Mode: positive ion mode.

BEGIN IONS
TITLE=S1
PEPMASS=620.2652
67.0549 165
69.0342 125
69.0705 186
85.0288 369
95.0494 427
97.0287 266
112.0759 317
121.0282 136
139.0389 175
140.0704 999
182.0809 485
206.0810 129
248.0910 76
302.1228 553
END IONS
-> Small ions: 139.0389 C7H7O3+, 112.0759 C6H10NO+, 97.0287 C5H5O2+, 95.0494 C6H7O+, 85.0288 C4H5O2+, 69.0705 C5H9+, 69.0342 C4H5O+, 67.0549 C5H7+. Candidate ion formulas, none certain: C38H38NO7+ (score 0.22, explains 97%). Energy setting: 27.5.

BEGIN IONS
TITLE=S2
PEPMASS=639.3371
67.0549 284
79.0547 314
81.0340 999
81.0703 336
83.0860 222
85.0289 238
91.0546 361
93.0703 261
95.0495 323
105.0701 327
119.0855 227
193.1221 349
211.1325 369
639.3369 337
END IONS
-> Best ion formula, uncertain: C33H51O12+. Energy setting: 27.5.
Peak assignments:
  67.0549 C5H7+
  79.0547 C6H7+
  81.0340 C5H5O+
  81.0703 C6H9+
  83.0860 C6H11+
  85.0289 C4H5O2+
  91.0546 C7H7+
  93.0703 C7H9+
  95.0495 C6H7O+
  105.0701 C8H9+
  119.0855 C9H11+
  193.1221 C12H17O2+
  211.1325 C12H19O3+
  639.3369 C33H51O12+ (precursor)

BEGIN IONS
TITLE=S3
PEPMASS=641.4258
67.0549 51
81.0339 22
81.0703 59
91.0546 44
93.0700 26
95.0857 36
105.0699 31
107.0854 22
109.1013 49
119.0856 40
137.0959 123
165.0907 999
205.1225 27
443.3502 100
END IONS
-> Ion C35H61O10+, likely [M+H]+ of C35H60O10; structure open. Class: Prenol lipids. Energy setting: 27.5.
Peak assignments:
  67.0549 C5H7+
  81.0703 C6H9+
  91.0546 C7H7+
  109.1013 C8H13+
  119.0856 C9H11+
  137.0959 C9H13O+
  165.0907 C10H13O2+

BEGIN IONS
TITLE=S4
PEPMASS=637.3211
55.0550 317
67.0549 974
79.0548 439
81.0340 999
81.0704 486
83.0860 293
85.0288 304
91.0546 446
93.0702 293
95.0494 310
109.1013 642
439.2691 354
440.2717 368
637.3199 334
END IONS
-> Best ion formula, uncertain: C33H49O12+. Energy setting: 27.5.
Peak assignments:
  55.0550 C4H7+
  67.0549 C5H7+
  79.0548 C6H7+
  81.0340 C5H5O+
  81.0704 C6H9+
  83.0860 C6H11+
  85.0288 C4H5O2+
  91.0546 C7H7+
  93.0702 C7H9+
  95.0494 C6H7O+
  109.1013 C8H13+
  439.2691 C24H39O7+
  440.2717 C31H36O2+•
  637.3199 C33H49O12+ (precursor)

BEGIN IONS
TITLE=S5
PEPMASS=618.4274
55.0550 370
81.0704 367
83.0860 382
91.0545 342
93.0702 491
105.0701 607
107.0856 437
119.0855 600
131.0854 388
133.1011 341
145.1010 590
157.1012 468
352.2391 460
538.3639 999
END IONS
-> Small ions: 157.1012 C12H13+, 145.1010 C11H13+, 133.1011 C10H13+, 131.0854 C10H11+, 119.0855 C9H11+, 107.0856 C8H11+, 105.0701 C8H9+, 93.0702 C7H9+, 91.0545 C7H7+, 83.0860 C6H11+, 81.0704 C6H9+. Possible markers: 91.0545 (benzyl or tropylium). Candidate ion formulas, none certain: C36H61NO5P+ (score 0.19, explains 95%). Energy setting: 27.5.

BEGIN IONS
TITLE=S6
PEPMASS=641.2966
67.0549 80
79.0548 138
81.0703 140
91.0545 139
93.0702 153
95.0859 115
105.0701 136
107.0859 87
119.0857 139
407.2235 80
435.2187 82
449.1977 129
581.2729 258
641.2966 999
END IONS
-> Best ion formula, uncertain: C36H41N4O7+. This spectrum alone may not be enough to confirm it. Energy setting: 27.5.
Peak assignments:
  67.0549 C5H7+
  79.0548 C6H7+
  81.0703 C6H9+
  91.0545 C7H7+
  93.0702 C7H9+
  95.0859 C7H11+
  105.0701 C8H9+
  107.0859 C8H11+
  119.0857 C9H11+
  641.2966 C36H41N4O7+ (precursor)

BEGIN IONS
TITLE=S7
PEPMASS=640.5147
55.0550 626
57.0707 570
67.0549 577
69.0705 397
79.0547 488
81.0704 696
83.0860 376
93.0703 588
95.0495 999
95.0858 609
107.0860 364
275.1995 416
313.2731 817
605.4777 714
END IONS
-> Best ion formula, uncertain: C37H70NO7+. Energy setting: 27.5.
Peak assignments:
  55.0550 C4H7+
  57.0707 C4H9+
  67.0549 C5H7+
  69.0705 C5H9+
  79.0547 C6H7+
  81.0704 C6H9+
  83.0860 C6H11+
  93.0703 C7H9+
  95.0495 C6H7O+
  95.0858 C7H11+
  107.0860 C8H11+
  275.1995 C18H27O2+
  313.2731 C19H37O3+
  605.4777 C37H65O6+ loss of H2O + NH3

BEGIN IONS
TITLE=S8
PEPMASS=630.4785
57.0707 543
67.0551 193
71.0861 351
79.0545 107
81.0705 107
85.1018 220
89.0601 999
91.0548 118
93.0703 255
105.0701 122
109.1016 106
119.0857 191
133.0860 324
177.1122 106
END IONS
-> Tentatively CCCCCCCCCCCOCCOCCOCCOCCOCCOCCOCCOCCOCCOCCO or a related isomer (C31H64O11, [M+NH4]+). Class: Organooxygen compounds. Energy setting: 27.5.
Peak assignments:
  57.0707 C4H9+
  67.0551 C5H7+
  71.0861 C5H11+
  79.0545 C6H7+
  81.0705 C6H9+
  85.1018 C6H13+
  89.0601 C4H9O2+
  91.0548 C7H7+
  93.0703 C7H9+
  105.0701 C8H9+
  109.1016 C8H13+
  119.0857 C9H11+
  133.0860 C6H13O3+
  177.1122 C8H17O4+
Structure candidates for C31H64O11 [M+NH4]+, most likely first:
  0.65 CCCCCCCCCCCOCCOCCOCCOCCOCCOCCOCCOCCOCCOCCO
  0.35 none of these

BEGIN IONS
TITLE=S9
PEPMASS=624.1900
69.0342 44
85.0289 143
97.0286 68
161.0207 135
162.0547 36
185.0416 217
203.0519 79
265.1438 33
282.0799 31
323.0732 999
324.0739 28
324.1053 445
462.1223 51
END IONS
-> Small ions: 97.0286 C5H5O2+, 85.0289 C4H5O2+. Candidate ion formulas, none certain: C26H35NNaO15+ (score 0.18, explains 97%). Energy setting: 27.5.

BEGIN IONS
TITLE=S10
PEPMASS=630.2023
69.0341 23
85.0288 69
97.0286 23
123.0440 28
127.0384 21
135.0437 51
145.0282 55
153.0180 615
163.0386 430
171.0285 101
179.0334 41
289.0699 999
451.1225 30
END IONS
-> Tentatively O=C1CC(c2ccc(OC3OC(CO)C(O)C(O)C3O)c(O)c2)Oc2cc(OC3OC(CO)C(O)C(O)C3O)cc(O)c21 or a related isomer (C27H32O16, [M+NH4]+). Class: Flavonoids. Energy setting: 27.5.
Peak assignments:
  85.0288 C4H5O2+
  135.0437 C8H7O2+
  145.0282 C9H5O2+
  153.0180 C7H5O4+
  163.0386 C9H7O3+
  171.0285 C7H7O5+
  179.0334 C9H7O4+
  289.0699 C15H13O6+

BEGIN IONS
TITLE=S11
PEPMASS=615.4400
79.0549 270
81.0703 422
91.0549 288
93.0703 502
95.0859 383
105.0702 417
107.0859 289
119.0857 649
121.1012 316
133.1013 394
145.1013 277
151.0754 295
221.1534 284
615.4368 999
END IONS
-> Candidate ion formulas, none certain: C41H59O4+ (score 0.75, explains 100%). If right, neutral C41H58O4, [M+H]+. Under C41H59O4+: assigned ions: 221.1534 C14H21O2+, 151.0754 C9H11O2+, 145.1013 C11H13+, 133.1013 C10H13+, 121.1012 C9H13+, 119.0857 C9H11+, 107.0859 C8H11+, 105.0702 C8H9+, 95.0859 C7H11+, 93.0703 C7H9+, 91.0549 C7H7+, 81.0703 C6H9+, 79.0549 C6H7+. Energy setting: 27.5.

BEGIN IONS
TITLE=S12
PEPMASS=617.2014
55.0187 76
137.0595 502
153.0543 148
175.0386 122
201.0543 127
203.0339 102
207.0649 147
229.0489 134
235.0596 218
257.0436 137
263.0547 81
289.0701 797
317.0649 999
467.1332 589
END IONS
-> Candidate ion formulas, none certain: C34H33O11+ (score 0.69, explains 91%). If right, neutral C34H32O11, [M+H]+. Under C34H33O11+: assigned ions: 467.1332 C25H23O9+, 317.0649 C16H13O7+, 289.0701 C15H13O6+, 263.0547 C13H11O6+, 257.0436 C14H9O5+, 235.0596 C12H11O5+, 229.0489 C13H9O4+, 207.0649 C11H11O4+, 203.0339 C11H7O4+, 201.0543 C12H9O3+, 175.0386 C10H7O3+, 153.0543 C8H9O3+, 137.0595 C8H9O2+, 55.0187 C3H3O+. Energy setting: 27.5.

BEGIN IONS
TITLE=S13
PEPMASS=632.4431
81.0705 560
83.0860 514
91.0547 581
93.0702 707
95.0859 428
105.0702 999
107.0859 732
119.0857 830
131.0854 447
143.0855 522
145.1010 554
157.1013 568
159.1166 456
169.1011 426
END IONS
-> Small ions: 169.1011 C13H13+, 159.1166 C12H15+, 157.1013 C12H13+, 145.1010 C11H13+, 143.0855 C11H11+, 131.0854 C10H11+, 119.0857 C9H11+, 107.0859 C8H11+, 105.0702 C8H9+, 95.0859 C7H11+, 93.0702 C7H9+, 91.0547 C7H7+, 83.0860 C6H11+, 81.0705 C6H9+. Possible markers: 91.0547 (benzyl or tropylium). Candidate ion formulas, none certain: C37H63NO5P+ (score 0.25, explains 100%). Energy setting: 27.5.

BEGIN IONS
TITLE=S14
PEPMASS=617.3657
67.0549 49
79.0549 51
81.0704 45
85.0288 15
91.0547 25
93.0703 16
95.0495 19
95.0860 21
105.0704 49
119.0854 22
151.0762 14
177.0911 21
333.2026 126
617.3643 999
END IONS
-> Ion C33H54NaO9+, likely [M+Na]+ of C33H54O9; structure open. Energy setting: 27.5.
Peak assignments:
  67.0549 C5H7+
  79.0549 C6H7+
  81.0704 C6H9+
  85.0288 C4H5O2+
  91.0547 C7H7+
  93.0703 C7H9+
  95.0495 C6H7O+
  95.0860 C7H11+
  105.0704 C8H9+
  119.0854 C9H11+
  151.0762 C9H11O2+
  177.0911 C11H13O2+
  333.2026 C18H30NaO4+
  617.3643 C33H54NaO9+ (precursor)

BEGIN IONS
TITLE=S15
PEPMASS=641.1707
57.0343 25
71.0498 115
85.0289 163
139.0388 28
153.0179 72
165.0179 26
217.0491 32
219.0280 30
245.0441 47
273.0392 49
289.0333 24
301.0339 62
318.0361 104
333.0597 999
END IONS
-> Likely laricitrin 3-O-rutinoside, COc1cc(-c2oc3cc(O)cc(O)c3c(=O)c2OC2OC(COC3OC(C)C(O)C(O)C3O)C(O)C(O)C2O)cc(O)c1O or a close isomer (C28H32O17, [M+H]+). Class: Flavonoids. Energy setting: 27.5.
Peak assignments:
  71.0498 C4H7O+
  85.0289 C4H5O2+
  153.0179 C7H5O4+
  245.0441 C13H9O5+
  273.0392 C14H9O6+
  301.0339 C15H9O7+
  318.0361 C15H10O8+•
  333.0597 C16H13O8+

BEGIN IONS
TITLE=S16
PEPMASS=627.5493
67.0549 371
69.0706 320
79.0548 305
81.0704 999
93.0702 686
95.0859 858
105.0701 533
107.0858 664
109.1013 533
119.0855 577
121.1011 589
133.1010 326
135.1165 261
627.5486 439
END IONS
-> Candidate ion formulas, none certain: C45H71O+ (score 0.70, explains 96%); C38H76O4P+ (score 0.10, explains 96%). Under C45H71O+: fragment formulas: 135.1165 C10H15+, 133.1010 C10H13+, 121.1011 C9H13+, 119.0855 C9H11+, 109.1013 C8H13+, 107.0858 C8H11+, 105.0701 C8H9+, 95.0859 C7H11+, 93.0702 C7H9+, 81.0704 C6H9+, 79.0548 C6H7+, 69.0706 C5H9+, 67.0549 C5H7+. Energy setting: 27.5.

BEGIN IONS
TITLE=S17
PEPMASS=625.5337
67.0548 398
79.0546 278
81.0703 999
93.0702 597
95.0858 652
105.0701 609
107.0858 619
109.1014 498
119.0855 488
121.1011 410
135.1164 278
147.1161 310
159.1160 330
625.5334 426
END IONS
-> Best ion formula, uncertain: C45H69O+. Energy setting: 27.5.
Peak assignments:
  67.0548 C5H7+
  79.0546 C6H7+
  81.0703 C6H9+
  93.0702 C7H9+
  95.0858 C7H11+
  105.0701 C8H9+
  107.0858 C8H11+
  109.1014 C8H13+
  119.0855 C9H11+
  121.1011 C9H13+
  135.1164 C10H15+
  147.1161 C11H15+
  159.1160 C12H15+
  625.5334 C45H69O+ (precursor)

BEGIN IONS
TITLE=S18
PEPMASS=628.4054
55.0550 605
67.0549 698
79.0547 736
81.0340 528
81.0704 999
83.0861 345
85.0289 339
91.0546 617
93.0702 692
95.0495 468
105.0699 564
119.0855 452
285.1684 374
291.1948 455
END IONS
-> Candidate ion formulas, none certain: C33H58NO10+ (score 0.53, explains 90%). Under C33H58NO10+: fragment formulas: 291.1948 C18H27O3+, 119.0855 C9H11+, 105.0699 C8H9+, 95.0495 C6H7O+, 93.0702 C7H9+, 91.0546 C7H7+, 85.0289 C4H5O2+, 83.0861 C6H11+, 81.0704 C6H9+, 81.0340 C5H5O+, 79.0547 C6H7+, 67.0549 C5H7+, 55.0550 C4H7+. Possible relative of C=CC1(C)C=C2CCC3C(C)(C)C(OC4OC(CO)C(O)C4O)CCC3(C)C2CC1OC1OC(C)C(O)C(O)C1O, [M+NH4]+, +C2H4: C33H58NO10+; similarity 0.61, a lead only. Energy setting: 27.5.

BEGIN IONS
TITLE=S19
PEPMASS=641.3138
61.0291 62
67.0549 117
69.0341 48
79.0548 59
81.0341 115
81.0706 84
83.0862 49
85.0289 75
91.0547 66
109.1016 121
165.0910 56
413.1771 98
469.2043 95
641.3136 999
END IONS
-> Best ion formula, uncertain: C30H50NaO13+. Energy setting: 27.5.
Peak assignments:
  61.0291 C2H5O2+
  67.0549 C5H7+
  69.0341 C4H5O+
  79.0548 C6H7+
  81.0341 C5H5O+
  81.0706 C6H9+
  83.0862 C6H11+
  85.0289 C4H5O2+
  91.0547 C7H7+
  109.1016 C8H13+
  165.0910 C10H13O2+
  413.1771 C18H30NaO9+
  469.2043 C21H34NaO10+
  641.3136 C30H50NaO13+ (precursor)

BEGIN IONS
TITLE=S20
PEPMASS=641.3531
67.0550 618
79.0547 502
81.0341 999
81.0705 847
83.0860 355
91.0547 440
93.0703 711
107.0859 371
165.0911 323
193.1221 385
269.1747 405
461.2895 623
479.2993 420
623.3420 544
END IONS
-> Best ion formula, uncertain: C33H53O12+. Energy setting: 27.5.
Peak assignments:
  67.0550 C5H7+
  79.0547 C6H7+
  81.0341 C5H5O+
  81.0705 C6H9+
  83.0860 C6H11+
  91.0547 C7H7+
  93.0703 C7H9+
  107.0859 C8H11+
  165.0911 C10H13O2+
  193.1221 C12H17O2+
  269.1747 C15H25O4+
  461.2895 C27H41O6+
  479.2993 C27H43O7+
  623.3420 C33H51O11+ loss of H2O

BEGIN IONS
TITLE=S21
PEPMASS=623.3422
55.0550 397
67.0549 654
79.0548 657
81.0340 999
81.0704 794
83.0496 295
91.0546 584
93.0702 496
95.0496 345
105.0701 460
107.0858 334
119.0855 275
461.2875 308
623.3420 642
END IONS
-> Best ion formula, uncertain: C33H51O11+. Energy setting: 27.5.
Peak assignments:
  55.0550 C4H7+
  67.0549 C5H7+
  79.0548 C6H7+
  81.0340 C5H5O+
  81.0704 C6H9+
  83.0496 C5H7O+
  91.0546 C7H7+
  93.0702 C7H9+
  95.0496 C6H7O+
  105.0701 C8H9+
  107.0858 C8H11+
  119.0855 C9H11+
  623.3420 C33H51O11+ (precursor)

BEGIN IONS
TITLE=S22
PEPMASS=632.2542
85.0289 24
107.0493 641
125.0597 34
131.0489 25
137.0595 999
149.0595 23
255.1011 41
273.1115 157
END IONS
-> Best ion formula, uncertain: C28H42NO15+. Energy setting: 27.5.
Peak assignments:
  107.0493 C7H7O+
  137.0595 C8H9O2+
  255.1011 C16H15O3+
  273.1115 C16H17O4+

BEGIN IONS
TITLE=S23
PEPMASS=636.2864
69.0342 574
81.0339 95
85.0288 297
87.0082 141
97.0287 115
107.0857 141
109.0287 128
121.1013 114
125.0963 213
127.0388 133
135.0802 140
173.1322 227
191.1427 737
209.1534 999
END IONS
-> Ion C28H46NO15+, likely [M+NH4]+ of C28H42O15; structure open. Energy setting: 27.5.
Peak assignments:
  69.0342 C4H5O+
  81.0339 C5H5O+
  85.0288 C4H5O2+
  87.0082 C3H3O3+
  97.0287 C5H5O2+
  107.0857 C8H11+
  109.0287 C6H5O2+
  121.1013 C9H13+
  125.0963 C8H13O+
  127.0388 C6H7O3+
  135.0802 C9H11O+
  173.1322 C13H17+
  191.1427 C13H19O+
  209.1534 C13H21O2+

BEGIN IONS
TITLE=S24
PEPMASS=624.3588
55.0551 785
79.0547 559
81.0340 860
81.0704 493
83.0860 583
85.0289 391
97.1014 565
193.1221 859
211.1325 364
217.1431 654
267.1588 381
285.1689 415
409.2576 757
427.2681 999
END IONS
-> Candidate ion formulas, none certain: C29H54NO13+ (score 0.65, explains 84%). If right, neutral C29H50O13, [M+NH4]+. Under C29H54NO13+: fragment formulas: 427.2681 C23H39O7+, 285.1689 C15H25O5+, 267.1588 C15H23O4+, 217.1431 C11H21O4+, 211.1325 C12H19O3+, 193.1221 C12H17O2+, 97.1014 C7H13+, 85.0289 C4H5O2+, 83.0860 C6H11+, 81.0704 C6H9+, 81.0340 C5H5O+, 79.0547 C6H7+, 55.0551 C4H7+. Energy setting: 27.5.

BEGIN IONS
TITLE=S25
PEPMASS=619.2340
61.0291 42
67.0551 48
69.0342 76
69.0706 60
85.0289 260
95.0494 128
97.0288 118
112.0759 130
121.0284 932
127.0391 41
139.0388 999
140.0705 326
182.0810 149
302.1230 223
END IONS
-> Small ions: 112.0759 C6H10NO+, 97.0288 C5H5O2+, 95.0494 C6H7O+, 85.0289 C4H5O2+, 69.0706 C5H9+, 69.0342 C4H5O+. Candidate ion formulas, none certain: C26H39N2O15+ (score 0.34, explains 97%). Energy setting: 27.5.

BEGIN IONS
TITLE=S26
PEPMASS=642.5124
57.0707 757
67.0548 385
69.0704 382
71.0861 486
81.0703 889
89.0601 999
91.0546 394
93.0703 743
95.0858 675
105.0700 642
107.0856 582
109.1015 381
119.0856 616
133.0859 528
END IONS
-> Small ions: 133.0859 C6H13O3+, 119.0856 C9H11+, 109.1015 C8H13+, 107.0856 C8H11+, 105.0700 C8H9+, 95.0858 C7H11+, 93.0703 C7H9+, 91.0546 C7H7+, 89.0601 C4H9O2+, 81.0703 C6H9+, 71.0861 C5H11+, 69.0704 C5H9+, 67.0548 C5H7+, 57.0707 C4H9+. Possible markers: 133.0859 (polyethylene glycol unit), 91.0546 (benzyl or tropylium), 89.0601 (polyethylene glycol unit). Energy setting: 27.5.

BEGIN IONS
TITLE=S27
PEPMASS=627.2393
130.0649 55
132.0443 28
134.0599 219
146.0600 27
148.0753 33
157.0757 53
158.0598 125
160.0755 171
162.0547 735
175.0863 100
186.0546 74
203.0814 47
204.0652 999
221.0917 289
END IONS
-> Small ions: 157.0757 C10H9N2+, 130.0649 C9H8N+. Candidate ion formulas, none certain: C28H39N2O14+ (score 0.15, explains 100%). Energy setting: 27.5.

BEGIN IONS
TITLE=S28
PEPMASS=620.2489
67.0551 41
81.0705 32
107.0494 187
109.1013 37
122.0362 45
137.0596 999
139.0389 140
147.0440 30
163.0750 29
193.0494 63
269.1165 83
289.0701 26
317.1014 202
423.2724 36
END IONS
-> Small ions: 139.0389 C7H7O3+, 107.0494 C7H7O+. Candidate ion formulas, none certain: C34H38NO10+ (score 0.46, explains 90%). Energy setting: 27.5.

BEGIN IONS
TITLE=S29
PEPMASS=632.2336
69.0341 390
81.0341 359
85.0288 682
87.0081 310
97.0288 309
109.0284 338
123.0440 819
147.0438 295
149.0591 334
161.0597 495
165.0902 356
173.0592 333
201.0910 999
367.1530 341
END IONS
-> Best ion formula, uncertain: C31H38NO13+. Energy setting: 27.5.
Peak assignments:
  69.0341 C4H5O+
  81.0341 C5H5O+
  85.0288 C4H5O2+
  87.0081 C3H3O3+
  97.0288 C5H5O2+
  109.0284 C6H5O2+
  123.0440 C7H7O2+
  147.0438 C9H7O2+
  149.0591 C9H9O2+
  161.0597 C10H9O2+
  165.0902 C10H13O2+
  173.0592 C11H9O2+
  201.0910 C13H13O2+
  367.1530 C22H23O5+
Structure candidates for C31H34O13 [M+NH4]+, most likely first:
  0.16 COc1ccc(C(=O)OCC23C4OC5(O)CC(C)(O4)C2(OC2OC(COC(=O)c4ccccc4)C(O)C(O)C2O)CC53)cc1
  0.84 none of these

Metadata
Source given for the study: Cercis glabra
Instrument: Q Exactive
Project: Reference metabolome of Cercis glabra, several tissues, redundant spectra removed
